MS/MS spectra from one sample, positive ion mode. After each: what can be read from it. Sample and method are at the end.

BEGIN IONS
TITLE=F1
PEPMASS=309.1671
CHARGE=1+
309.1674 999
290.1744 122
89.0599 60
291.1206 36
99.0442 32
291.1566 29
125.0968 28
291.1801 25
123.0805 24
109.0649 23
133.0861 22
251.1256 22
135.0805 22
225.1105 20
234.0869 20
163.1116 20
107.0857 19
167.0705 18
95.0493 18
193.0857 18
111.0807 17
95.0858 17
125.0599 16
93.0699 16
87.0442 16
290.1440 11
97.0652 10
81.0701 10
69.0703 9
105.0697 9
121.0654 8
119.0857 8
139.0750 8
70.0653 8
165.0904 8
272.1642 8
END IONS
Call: C15H26NaO5+; most likely C15H26O5 as [M+Na]+. No structure assigned. A better scan would help confirm this. It comes off at 164 s.

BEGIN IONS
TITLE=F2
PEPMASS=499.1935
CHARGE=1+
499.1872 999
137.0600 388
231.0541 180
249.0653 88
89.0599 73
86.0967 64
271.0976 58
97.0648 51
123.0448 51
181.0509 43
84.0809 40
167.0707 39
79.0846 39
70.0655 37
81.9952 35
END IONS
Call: Fragments with one fitting formula: 123.0448 C7H7O2+, 97.0648 C6H9O+, 89.0599 C4H9O2+, 86.0967 C5H12N+, 84.0809 C5H10N+, 70.0655 C4H8N+. Often a marker: 89.0599 (polyethylene glycol unit), 86.0967 (leucine or isoleucine immonium); isomers are possible. It comes off at 162 s.

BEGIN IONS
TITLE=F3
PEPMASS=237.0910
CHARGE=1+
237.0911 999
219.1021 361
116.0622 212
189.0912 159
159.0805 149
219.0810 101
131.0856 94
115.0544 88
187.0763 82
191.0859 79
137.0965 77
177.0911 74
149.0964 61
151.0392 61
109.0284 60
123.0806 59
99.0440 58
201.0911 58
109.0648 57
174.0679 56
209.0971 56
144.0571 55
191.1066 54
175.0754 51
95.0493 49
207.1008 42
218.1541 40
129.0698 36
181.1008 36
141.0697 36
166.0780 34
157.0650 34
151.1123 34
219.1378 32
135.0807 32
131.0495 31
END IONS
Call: Main product ions: 219.0810 C16H11O+, 191.0859 C15H11+, 187.0763 C12H11O2+, 115.0544 C9H7+. Ion formula probably C16H13O2+. It comes off at 169 s.

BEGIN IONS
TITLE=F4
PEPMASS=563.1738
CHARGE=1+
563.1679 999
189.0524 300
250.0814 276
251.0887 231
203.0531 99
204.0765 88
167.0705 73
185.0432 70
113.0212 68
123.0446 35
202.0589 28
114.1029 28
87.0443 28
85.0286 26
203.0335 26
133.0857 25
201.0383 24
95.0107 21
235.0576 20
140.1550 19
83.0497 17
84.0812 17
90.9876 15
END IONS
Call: Fragments with one fitting formula: 123.0446 C7H7O2+, 114.1029 C5H12N3+, 87.0443 C4H7O2+, 85.0286 C4H5O2+, 84.0812 C5H10N+, 83.0497 C5H7O+. It comes off at 166 s.

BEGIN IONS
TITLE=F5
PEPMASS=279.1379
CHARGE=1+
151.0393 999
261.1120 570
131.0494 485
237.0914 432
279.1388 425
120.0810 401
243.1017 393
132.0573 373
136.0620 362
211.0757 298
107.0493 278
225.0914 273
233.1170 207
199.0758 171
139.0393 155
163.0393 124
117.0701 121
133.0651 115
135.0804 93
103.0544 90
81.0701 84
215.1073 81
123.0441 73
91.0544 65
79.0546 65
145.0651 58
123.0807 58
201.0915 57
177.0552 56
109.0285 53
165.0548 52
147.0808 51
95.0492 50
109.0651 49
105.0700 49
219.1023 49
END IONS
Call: Precursor loses C3H6 to 237.0914, C5H8 to 211.0757. Fragments with one fitting formula: 136.0620 C5H6N5+, 135.0804 C9H11O+, 123.0441 C7H7O2+, 120.0810 C8H10N+, 117.0701 C9H9+, 107.0493 C7H7O+, 103.0544 C8H7+, 81.0701 C6H9+. Often a marker: 136.0620 (protonated adenine), 120.0810 (phenylalanine immonium); isomers are possible. It comes off at 161 s.

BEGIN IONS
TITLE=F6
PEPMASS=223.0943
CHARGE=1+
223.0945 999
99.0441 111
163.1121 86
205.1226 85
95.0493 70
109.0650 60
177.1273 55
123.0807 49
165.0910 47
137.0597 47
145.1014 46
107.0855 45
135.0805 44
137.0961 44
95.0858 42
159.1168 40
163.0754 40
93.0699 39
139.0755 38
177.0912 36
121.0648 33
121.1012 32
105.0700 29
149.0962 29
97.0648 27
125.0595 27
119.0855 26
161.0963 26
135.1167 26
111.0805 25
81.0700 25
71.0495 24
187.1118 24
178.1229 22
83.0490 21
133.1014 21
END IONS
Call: C10H16NaO4+; most likely C10H16O4 as [M+Na]+. No structure assigned. It comes off at 167 s.

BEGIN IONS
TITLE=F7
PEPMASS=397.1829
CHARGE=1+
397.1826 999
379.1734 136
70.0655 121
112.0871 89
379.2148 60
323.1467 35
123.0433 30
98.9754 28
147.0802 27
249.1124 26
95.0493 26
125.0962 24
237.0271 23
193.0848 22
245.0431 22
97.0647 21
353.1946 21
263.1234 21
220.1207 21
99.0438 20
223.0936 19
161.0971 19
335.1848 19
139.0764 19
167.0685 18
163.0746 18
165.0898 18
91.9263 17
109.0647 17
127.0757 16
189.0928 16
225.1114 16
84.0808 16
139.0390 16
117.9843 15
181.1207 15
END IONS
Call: Tentative formulas, best first: C16H25N6O6+ (score 0.47, explains 85%). Precursor loses H2O to 379.1734, CO2 to 353.1946. Fragments with one fitting formula: 139.0390 C7H7O3+, 127.0757 C7H11O2+, 112.0871 C5H10N3+, 109.0647 C7H9O+, 97.0647 C6H9O+, 95.0493 C6H7O+, 84.0808 C5H10N+, 70.0655 C4H8N+. Often a marker: 70.0655 (proline immonium); isomers are possible. It comes off at 167 s.

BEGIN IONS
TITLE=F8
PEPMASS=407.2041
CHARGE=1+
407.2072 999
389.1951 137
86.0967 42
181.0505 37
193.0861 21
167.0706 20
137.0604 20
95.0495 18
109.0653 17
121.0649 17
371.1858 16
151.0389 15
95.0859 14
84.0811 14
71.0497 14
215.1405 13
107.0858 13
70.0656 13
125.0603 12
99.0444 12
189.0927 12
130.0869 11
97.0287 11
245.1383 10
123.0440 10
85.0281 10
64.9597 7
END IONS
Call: Precursor loses H2O to 389.1951. Fragments with one fitting formula: 137.0604 C8H9O2+, 121.0649 C8H9O+, 109.0653 C7H9O+, 95.0859 C7H11+, 95.0495 C6H7O+, 86.0967 C5H12N+, 84.0811 C5H10N+, 71.0497 C4H7O+. Often a marker: 86.0967 (leucine or isoleucine immonium); isomers are possible. It comes off at 171 s.

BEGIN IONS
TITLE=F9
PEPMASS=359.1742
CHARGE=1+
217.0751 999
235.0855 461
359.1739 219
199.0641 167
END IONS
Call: Reads as metal adduct ion. It comes off at 166 s.

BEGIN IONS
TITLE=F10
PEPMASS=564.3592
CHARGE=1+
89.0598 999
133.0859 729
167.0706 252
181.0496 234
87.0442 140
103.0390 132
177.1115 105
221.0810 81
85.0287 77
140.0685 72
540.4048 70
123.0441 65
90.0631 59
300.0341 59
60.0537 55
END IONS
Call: Fragment formulas: 167.0706 C9H11O3+, 89.0598 C4H9O2+. Tentatively dodecaethylene glycol, OCCOCCOCCOCCOCCOCCOCCOCCOCCOCCOCCOCCO (C24H50O13, [M+NH4]+). Likely class: Organooxygen compounds. It comes off at 172 s.
Candidates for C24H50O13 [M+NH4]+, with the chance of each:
- dodecaethylene glycol, OCCOCCOCCOCCOCCOCCOCCOCCOCCOCCOCCOCCO (59%)
- not listed (41%)

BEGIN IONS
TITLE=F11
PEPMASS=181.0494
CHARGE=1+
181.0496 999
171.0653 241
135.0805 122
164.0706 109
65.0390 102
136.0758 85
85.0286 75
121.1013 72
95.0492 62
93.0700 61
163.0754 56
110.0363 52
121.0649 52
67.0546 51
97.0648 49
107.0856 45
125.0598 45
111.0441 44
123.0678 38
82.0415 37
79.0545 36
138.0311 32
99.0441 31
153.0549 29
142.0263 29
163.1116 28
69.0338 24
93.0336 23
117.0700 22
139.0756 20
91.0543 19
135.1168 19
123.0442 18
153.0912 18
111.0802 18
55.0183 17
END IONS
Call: Composition C9H9O4+; not identified further. May be an in-source fragment. It comes off at 170 s.

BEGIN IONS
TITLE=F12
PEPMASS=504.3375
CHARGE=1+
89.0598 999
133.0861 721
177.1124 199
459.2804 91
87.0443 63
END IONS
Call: Main product ions: 177.1124 C8H17O4+, 89.0598 C4H9O2+. Tentatively CCOCCOCCOCCOCCOCCOCCOCCOCCOCCOCCO (C22H46O11, [M+NH4]+). Likely class: Organooxygen compounds. It comes off at 164 s.
Candidates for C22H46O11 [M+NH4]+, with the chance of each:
- CCOCCOCCOCCOCCOCCOCCOCCOCCOCCOCCO (64%)
- OCCOCCOCCOCCOCCCCOCCOCCOCCOCCOCCO (3%)
- not listed (33%)

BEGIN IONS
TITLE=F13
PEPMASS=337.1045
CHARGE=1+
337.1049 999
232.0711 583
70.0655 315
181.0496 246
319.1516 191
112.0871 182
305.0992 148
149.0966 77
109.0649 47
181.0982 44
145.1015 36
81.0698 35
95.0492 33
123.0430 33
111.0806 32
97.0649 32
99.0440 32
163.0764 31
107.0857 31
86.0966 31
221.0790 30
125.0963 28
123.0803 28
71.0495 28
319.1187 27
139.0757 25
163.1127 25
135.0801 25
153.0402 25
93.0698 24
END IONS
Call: Fragments with one fitting formula: 149.0966 C10H13O+, 145.1015 C11H13+, 112.0871 C5H10N3+, 111.0806 C7H11O+, 109.0649 C7H9O+, 95.0492 C6H7O+, 81.0698 C6H9+, 70.0655 C4H8N+. Often a marker: 70.0655 (proline immonium); isomers are possible. It comes off at 170 s.

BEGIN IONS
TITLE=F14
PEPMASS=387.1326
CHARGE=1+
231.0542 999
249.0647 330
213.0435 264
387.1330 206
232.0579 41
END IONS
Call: Tentative formulas, best first: C14H29O8P2+ (score 0.54, explains 96%); C15H23N4O6S+ (score 0.17, explains 94%). The first would be C14H28O8P2 as [M+H]+. It comes off at 163 s.

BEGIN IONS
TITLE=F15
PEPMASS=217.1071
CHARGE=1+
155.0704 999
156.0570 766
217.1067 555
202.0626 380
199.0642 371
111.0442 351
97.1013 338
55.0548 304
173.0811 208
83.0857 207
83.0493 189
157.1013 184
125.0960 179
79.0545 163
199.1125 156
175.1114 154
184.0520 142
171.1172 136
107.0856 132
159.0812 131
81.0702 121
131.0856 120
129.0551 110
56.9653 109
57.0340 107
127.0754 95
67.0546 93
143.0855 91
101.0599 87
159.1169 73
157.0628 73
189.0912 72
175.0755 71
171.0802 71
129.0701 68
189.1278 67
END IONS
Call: C10H17O5+; most likely C10H16O5 as [M+H]+. No structure assigned. A better scan would help confirm this. It comes off at 166 s.
Candidates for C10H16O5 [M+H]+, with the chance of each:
- Lactone G (AA-DEG), O=C1CCCCC(=O)OCCOCCO1 (16%)
- not listed (84%)

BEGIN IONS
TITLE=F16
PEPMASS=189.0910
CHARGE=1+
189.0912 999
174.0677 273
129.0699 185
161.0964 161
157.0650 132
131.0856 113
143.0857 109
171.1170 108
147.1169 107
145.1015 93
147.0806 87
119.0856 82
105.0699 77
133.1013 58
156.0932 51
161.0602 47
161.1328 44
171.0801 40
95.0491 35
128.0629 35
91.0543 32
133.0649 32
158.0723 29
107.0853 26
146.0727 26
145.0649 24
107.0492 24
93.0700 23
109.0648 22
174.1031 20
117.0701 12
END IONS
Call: Composition C12H13O2+; not identified further. A better scan would help confirm this. It comes off at 169 s.

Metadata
Organism or sample type: Homo sapiens
Instrument: Q Exactive
Preparation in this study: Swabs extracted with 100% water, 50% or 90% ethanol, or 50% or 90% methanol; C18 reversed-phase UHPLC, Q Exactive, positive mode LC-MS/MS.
Material: feces
Extract: 90% methanol
Swab type: S3
Method: C18 RP-UHPLC Q Exactive positive
Title: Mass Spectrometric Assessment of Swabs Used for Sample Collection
Keywords: Swab, metabolomics, GNPS, feces
